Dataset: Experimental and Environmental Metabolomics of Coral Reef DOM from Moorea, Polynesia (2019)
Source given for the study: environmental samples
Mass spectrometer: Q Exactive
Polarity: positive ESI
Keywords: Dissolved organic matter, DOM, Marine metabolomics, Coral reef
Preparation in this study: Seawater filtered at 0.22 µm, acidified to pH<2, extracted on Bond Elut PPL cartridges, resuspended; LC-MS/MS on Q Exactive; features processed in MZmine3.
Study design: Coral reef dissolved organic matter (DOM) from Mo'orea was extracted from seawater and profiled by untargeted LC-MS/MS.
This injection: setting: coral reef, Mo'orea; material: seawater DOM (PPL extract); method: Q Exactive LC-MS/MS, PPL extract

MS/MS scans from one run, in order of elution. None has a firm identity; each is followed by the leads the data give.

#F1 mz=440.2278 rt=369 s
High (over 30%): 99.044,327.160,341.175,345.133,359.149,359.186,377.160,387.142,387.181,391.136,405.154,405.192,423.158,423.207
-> C22H34NO8+; most likely C22H30O8 as [M+NH4]+. No structure assigned. (p = 0.95).
Annotated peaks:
- 405.192 C22H29O7+ (H2O + NH3 lost)
- 387.181 C22H27O6+ (2 H2O + NH3 lost)
- 377.160 C20H25O7+ (C2H9NO lost)
- 359.186 C21H27O5+ (CH7NO3 lost)
- 359.149 C20H23O6+ (C2H11NO2 lost)
- 345.133 C19H21O6+ (C3H13NO2 lost)
- 341.175 C21H25O4+ (CH9NO4 lost)
- 327.160 C20H23O4+
- 99.044 C5H7O2+

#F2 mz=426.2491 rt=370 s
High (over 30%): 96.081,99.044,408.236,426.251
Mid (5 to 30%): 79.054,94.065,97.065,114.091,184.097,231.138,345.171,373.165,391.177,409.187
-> Tentative composition C22H36NO7+. This scan alone may not settle the call. (p = 0.74).
Annotated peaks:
- 426.251 C22H36NO7+ (precursor)
- 345.171 C20H25O5+ (C2H11NO2 lost)
- 231.138 C15H19O2+
- 184.097 C9H14NO3+
- 114.091 C6H12NO+
- 99.044 C5H7O2+
- 97.065 C6H9O+
- 96.081 C6H10N+
- 94.065 C6H8N+
- 79.054 C6H7+

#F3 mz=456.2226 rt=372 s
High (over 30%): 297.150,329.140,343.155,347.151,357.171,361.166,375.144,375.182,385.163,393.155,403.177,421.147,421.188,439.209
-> C22H34NO9+; most likely C22H30O9 as [M+NH4]+. No structure assigned. (p = 0.95).
Annotated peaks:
- 403.177 C22H27O7+ (2 H2O + NH3 lost)
- 393.155 C20H25O8+ (C2H9NO lost)
- 375.182 C21H27O6+ (CH7NO3 lost)
- 375.144 C20H23O7+ (C2H11NO2 lost)
- 357.171 C21H25O5+ (CH9NO4 lost)
- 347.151 C19H23O6+
- 343.155 C20H23O5+
- 329.140 C19H21O5+

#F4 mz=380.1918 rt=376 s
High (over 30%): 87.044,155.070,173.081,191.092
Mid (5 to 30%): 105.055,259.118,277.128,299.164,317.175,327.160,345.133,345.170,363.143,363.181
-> [M+NH4]+ of C16H26O9; best candidate, uncertain: CC(O)CC(=O)OC(C)CC(=O)OC(C)CC(=O)OC(C)CC(=O)O. Likely class: Carboxylic acids and derivatives. (p = 0.70).
Candidates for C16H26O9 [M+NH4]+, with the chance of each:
- CC(O)CC(=O)OC(C)CC(=O)OC(C)CC(=O)OC(C)CC(=O)O, p=0.70
- something else, p=0.30
Annotated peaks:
- 277.128 C12H21O7+
- 259.118 C12H19O6+
- 191.092 C8H15O5+
- 173.081 C8H13O4+
- 155.070 C8H11O3+
- 105.055 C4H9O3+
- 87.044 C4H7O2+

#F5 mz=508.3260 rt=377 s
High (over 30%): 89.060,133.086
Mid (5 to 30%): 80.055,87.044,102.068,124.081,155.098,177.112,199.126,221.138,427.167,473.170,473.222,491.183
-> Tentative composition C28H46NO7+. This scan alone may not settle the call. (p = 0.78).
Annotated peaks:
- 87.044 C4H7O2+

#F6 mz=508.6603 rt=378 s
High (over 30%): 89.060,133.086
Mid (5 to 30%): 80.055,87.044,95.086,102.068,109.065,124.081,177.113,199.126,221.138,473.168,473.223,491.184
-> Low-mass fragments fit 133.086 C6H13O3+, 109.065 C7H9O+, 95.086 C7H11+, 89.060 C4H9O2+, 87.044 C4H7O2+.

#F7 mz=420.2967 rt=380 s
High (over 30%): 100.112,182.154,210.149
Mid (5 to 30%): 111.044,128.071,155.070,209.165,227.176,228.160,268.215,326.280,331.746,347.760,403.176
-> Formula candidates: C21H42NO7+ (score 0.10, explains 52%). Low-mass fragments fit 155.070 C8H11O3+, 128.071 C6H10NO2+, 111.044 C6H7O2+, 100.112 C6H14N+.

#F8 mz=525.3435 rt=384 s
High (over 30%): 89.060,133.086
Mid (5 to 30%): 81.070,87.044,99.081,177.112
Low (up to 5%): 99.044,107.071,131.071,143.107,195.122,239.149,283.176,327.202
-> Formula candidates: C29H49O8+ (score 0.59, explains 100%). Assuming C29H49O8+: assigned ions: 283.176 C12H27O7+, 239.149 C10H23O6+, 131.071 C6H11O3+, 99.081 C6H11O+, 87.044 C4H7O2+, 81.070 C6H9+.

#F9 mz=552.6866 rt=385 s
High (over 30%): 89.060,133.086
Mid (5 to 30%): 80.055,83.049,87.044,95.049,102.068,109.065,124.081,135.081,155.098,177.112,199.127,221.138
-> Low-mass fragments fit 135.081 C9H11O+, 133.086 C6H13O3+, 109.065 C7H9O+, 95.049 C6H7O+, 89.060 C4H9O2+, 87.044 C4H7O2+, 83.049 C5H7O+.

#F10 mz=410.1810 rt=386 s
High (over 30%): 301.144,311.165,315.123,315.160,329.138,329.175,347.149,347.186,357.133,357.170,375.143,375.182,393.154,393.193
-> C20H28NO8+; most likely C20H24O8 as [M+NH4]+. No structure assigned. (p = 0.94).
Annotated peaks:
- 393.154 C20H25O8+ (NH3 lost)
- 375.143 C20H23O7+ (H2O + NH3 lost)
- 357.133 C20H21O6+ (2 H2O + NH3 lost)
- 347.149 C19H23O6+ (CH5NO2 lost)
- 329.138 C19H21O5+ (CH7NO3 lost)
- 315.160 C19H23O4+ (CH5NO4 lost)
- 315.123 C18H19O5+ (C2H9NO3 lost)
- 301.144 C18H21O4+

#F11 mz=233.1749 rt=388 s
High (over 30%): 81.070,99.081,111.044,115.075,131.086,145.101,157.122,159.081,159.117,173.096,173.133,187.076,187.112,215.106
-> Ion formula C12H25O4+; adduct and structure open. This scan alone may not settle the call. (p = 0.97).
Annotated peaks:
- 157.122 C9H17O2+ (C3H8O2 lost)
- 145.101 C11H13+ (CH12O4 lost)
- 131.086 C10H11+
- 115.075 C6H11O2+
- 111.044 C6H7O2+
- 99.081 C6H11O+
- 81.070 C6H9+

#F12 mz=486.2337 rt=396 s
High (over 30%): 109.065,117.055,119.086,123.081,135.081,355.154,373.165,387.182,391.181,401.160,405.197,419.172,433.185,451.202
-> C23H36NO10+; most likely C23H32O10 as [M+NH4]+. No structure assigned. (p = 0.95).
Annotated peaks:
- 433.185 C23H29O8+ (2 H2O + NH3 lost)
- 401.160 C22H25O7+ (CH11NO3 lost)
- 387.182 C22H27O6+ (CH9NO4 lost)
- 373.165 C21H25O6+
- 355.154 C21H23O5+
- 135.081 C9H11O+
- 123.081 C8H11O+
- 119.086 C9H11+
- 117.055 C5H9O3+
- 109.065 C7H9O+

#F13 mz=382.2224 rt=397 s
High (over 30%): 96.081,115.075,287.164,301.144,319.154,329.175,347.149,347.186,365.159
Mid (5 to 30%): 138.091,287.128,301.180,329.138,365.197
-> Ion formula C20H32NO6+; adduct and structure open. This scan alone may not settle the call. (p = 0.98).
Annotated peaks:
- 365.197 C20H29O6+ (NH3 lost)
- 347.186 C20H27O5+ (H2O + NH3 lost)
- 329.175 C20H25O4+ (2 H2O + NH3 lost)
- 319.154 C18H23O5+ (C2H9NO lost)
- 301.180 C19H25O3+ (CH7NO3 lost)
- 301.144 C18H21O4+ (C2H11NO2 lost)
- 287.164 C18H23O3+ (C2H9NO3 lost)
- 287.128 C17H19O4+ (C3H13NO2 lost)
- 115.075 C6H11O2+

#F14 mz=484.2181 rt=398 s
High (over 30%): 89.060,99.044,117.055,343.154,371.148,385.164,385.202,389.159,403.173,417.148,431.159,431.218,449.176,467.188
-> C23H34NO10+; most likely C23H30O10 as [M+NH4]+. No structure assigned. (p = 0.97).
Annotated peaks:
- 389.159 C21H25O7+ (C2H9NO3 lost)
- 385.164 C22H25O6+ (CH9NO4 lost)
- 371.148 C21H23O6+
- 343.154 C20H23O5+
- 117.055 C5H9O3+
- 99.044 C5H7O2+
- 89.060 C4H9O2+

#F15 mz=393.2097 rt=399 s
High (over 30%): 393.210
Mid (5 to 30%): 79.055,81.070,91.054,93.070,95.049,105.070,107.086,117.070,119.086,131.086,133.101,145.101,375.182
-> Formula candidates: C22H33O4S+ (score 0.65, explains 88%); C16H34NaO9+ (score 0.18, explains 84%). Assuming C22H33O4S+: peaks explained: 145.101 C11H13+, 133.101 C10H13+, 131.086 C10H11+, 119.086 C9H11+, 117.070 C9H9+, 107.086 C8H11+, 105.070 C8H9+, 95.049 C6H7O+, 93.070 C7H9+, 91.054 C7H7+, 81.070 C6H9+, 79.055 C6H7+.

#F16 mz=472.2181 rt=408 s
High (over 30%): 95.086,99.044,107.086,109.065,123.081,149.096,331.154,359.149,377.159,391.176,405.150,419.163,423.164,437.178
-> C22H34NO10+; most likely C22H30O10 as [M+NH4]+. No structure assigned. (p = 0.94).
Annotated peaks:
- 423.164 C21H27O9+ (CH7NO lost)
- 391.176 C21H27O7+ (CH7NO3 lost)
- 377.159 C20H25O7+ (C2H9NO3 lost)
- 359.149 C20H23O6+
- 331.154 C19H23O5+
- 149.096 C10H13O+
- 123.081 C8H11O+
- 109.065 C7H9O+
- 107.086 C8H11+
- 99.044 C5H7O2+
- 95.086 C7H11+

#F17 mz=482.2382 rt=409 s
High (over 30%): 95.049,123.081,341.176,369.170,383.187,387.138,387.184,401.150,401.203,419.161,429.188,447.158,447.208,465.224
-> C24H36NO9+; most likely C24H32O9 as [M+NH4]+. No structure assigned. (p = 0.93).
Annotated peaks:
- 383.187 C23H27O5+ (CH9NO4 lost)
- 369.170 C22H25O5+
- 341.176 C21H25O4+
- 123.081 C8H11O+
- 95.049 C6H7O+

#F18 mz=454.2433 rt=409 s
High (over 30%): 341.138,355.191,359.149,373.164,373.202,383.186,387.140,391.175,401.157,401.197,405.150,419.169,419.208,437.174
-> C23H36NO8+; most likely C23H32O8 as [M+NH4]+. No structure assigned. (p = 0.98).
Annotated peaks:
- 419.208 C23H31O7+ (H2O + NH3 lost)
- 401.197 C23H29O6+ (2 H2O + NH3 lost)
- 391.175 C21H27O7+ (C2H9NO lost)
- 383.186 C23H27O5+ (H9NO3 lost)
- 373.202 C22H29O5+ (CH7NO3 lost)
- 373.164 C21H25O6+ (C2H11NO2 lost)
- 359.149 C20H23O6+ (C3H13NO2 lost)
- 355.191 C22H27O4+ (CH9NO4 lost)
- 341.138 C20H21O5+

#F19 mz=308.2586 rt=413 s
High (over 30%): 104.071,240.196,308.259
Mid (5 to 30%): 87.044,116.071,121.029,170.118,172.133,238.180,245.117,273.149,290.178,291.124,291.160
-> Tentative composition C19H34NO2+. (p = 0.80).
Annotated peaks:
- 308.259 C19H34NO2+ (precursor)
- 240.196 C14H26NO2+ (C5H8 lost)
- 238.180 C14H24NO2+ (C5H10 lost)
- 172.133 C9H18NO2+
- 170.118 C9H16NO2+
- 121.029 C7H5O2+
- 116.071 C5H10NO2+
- 104.071 C4H10NO2+
- 87.044 C4H7O2+

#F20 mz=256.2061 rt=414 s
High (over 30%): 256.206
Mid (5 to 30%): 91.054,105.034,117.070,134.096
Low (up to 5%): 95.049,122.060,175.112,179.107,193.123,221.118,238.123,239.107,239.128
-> Tentative composition C18H26N+. Possibly formed in the source.

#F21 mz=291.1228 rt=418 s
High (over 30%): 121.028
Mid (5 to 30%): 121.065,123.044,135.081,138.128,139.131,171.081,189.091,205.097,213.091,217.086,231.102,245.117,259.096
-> C16H19O5+; most likely C16H18O5 as [M+H]+. No structure assigned. (p = 0.84).
Annotated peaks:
- 259.096 C15H15O4+ (CH4O lost)
- 245.117 C15H17O3+ (CH2O2 lost)
- 231.102 C14H15O3+ (C2H4O2 lost)
- 217.086 C13H13O3+ (C3H6O2 lost)
- 213.091 C14H13O2+ (C2H6O3 lost)
- 189.091 C12H13O2+
- 171.081 C12H11O+
- 135.081 C9H11O+
- 123.044 C7H7O2+
- 121.065 C8H9O+
- 121.028 C7H5O2+

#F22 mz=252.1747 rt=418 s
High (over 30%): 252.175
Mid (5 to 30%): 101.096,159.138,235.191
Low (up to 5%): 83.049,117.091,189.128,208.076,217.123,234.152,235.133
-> Low-mass fragments fit 159.138 C9H19O2+, 117.091 C6H13O2+, 101.096 C6H13O+.

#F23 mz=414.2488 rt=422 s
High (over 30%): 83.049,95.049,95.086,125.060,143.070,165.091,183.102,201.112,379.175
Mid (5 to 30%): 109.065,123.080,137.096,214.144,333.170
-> C21H36NO7+; most likely C21H35NO7 as [M+H]+. No structure assigned. (p = 0.88).
Annotated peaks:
- 333.170 C19H25O5+ (C2H11NO2 lost)
- 214.144 C11H20NO3+
- 201.112 C10H17O4+
- 183.102 C10H15O3+
- 165.091 C10H13O2+
- 143.070 C7H11O3+
- 137.096 C9H13O+
- 125.060 C7H9O2+
- 123.080 C8H11O+
- 109.065 C7H9O+
- 95.086 C7H11+
- 95.049 C6H7O+
- 83.049 C5H7O+

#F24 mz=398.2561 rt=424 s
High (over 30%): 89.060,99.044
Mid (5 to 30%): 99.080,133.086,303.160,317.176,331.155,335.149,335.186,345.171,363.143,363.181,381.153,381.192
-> Low-mass fragments fit 133.086 C6H13O3+, 99.080 C6H11O+, 99.044 C5H7O2+, 89.060 C4H9O2+.

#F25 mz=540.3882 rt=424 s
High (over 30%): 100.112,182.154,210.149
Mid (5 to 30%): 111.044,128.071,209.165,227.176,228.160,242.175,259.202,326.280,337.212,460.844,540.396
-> Low-mass fragments fit 128.071 C6H10NO2+, 111.044 C6H7O2+, 100.112 C6H14N+.

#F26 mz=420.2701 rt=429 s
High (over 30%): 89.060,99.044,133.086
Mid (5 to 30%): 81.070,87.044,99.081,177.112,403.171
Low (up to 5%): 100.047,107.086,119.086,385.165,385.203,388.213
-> Formula candidates: C19H38N3O7+ (score 0.09, explains 77%). Low-mass fragments fit 133.086 C6H13O3+, 99.081 C6H11O+, 99.044 C5H7O2+, 89.060 C4H9O2+, 87.044 C4H7O2+, 81.070 C6H9+.

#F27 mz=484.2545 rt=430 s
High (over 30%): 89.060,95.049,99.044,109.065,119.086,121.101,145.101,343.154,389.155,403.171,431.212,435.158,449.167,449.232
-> C24H38NO9+; most likely C24H34O9 as [M+NH4]+. No structure assigned. This scan alone may not settle the call. (p = 0.92).
Annotated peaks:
- 145.101 C11H13+
- 121.101 C9H13+
- 119.086 C9H11+
- 109.065 C7H9O+
- 99.044 C5H7O2+
- 95.049 C6H7O+
- 89.060 C4H9O2+

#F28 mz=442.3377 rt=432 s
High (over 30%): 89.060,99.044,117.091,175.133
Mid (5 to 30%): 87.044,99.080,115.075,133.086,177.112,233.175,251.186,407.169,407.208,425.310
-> Tentatively PPG (7), CC(O)COC(C)COC(C)COC(C)COC(C)COC(C)COC(C)CO or a related isomer (C21H44O8, [M+NH4]+). (p = 0.57).
Candidates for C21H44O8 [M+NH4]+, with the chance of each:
- PPG (7), CC(O)COC(C)COC(C)COC(C)COC(C)COC(C)COC(C)CO, p=0.08
- OCCCOCCCOCCCOCCCOCCCOCCCOCCCO, p=0.03
- something else, p=0.89
Annotated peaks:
- 425.310 C21H45O8+ (NH3 lost)
- 251.186 C12H27O5+
- 233.175 C12H25O4+
- 177.112 C8H17O4+
- 175.133 C9H19O3+
- 133.086 C6H13O3+
- 117.091 C6H13O2+
- 115.075 C6H11O2+
- 99.080 C6H11O+
- 99.044 C5H7O2+
- 89.060 C4H9O2+
- 87.044 C4H7O2+

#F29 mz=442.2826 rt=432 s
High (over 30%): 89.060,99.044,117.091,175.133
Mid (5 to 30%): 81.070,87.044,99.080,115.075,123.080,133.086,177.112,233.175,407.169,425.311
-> Low-mass fragments fit 133.086 C6H13O3+, 123.080 C8H11O+, 117.091 C6H13O2+, 115.075 C6H11O2+, 99.080 C6H11O+, 99.044 C5H7O2+, 89.060 C4H9O2+, 87.044 C4H7O2+, 81.070 C6H9+.
